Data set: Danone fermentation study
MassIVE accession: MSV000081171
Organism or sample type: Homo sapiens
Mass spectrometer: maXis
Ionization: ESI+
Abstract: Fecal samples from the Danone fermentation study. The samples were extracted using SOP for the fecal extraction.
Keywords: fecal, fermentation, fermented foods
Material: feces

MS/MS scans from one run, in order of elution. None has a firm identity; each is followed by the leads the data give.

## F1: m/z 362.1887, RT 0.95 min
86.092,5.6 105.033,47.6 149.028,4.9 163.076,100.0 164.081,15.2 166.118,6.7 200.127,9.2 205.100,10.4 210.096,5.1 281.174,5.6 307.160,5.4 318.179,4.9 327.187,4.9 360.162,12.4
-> Candidate ion formulas, none certain: C19H25FN3O3+, score 0.09. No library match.

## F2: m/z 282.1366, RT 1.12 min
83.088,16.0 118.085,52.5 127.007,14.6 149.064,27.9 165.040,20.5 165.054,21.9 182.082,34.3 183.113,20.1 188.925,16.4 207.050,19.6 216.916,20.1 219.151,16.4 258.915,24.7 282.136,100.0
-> No formula scored well. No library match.

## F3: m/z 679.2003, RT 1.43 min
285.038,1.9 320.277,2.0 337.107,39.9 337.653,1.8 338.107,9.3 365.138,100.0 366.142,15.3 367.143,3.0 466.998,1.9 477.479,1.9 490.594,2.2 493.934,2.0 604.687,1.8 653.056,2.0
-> Candidate ion formulas, none certain: C30H35N2O16+, score 0.19. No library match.
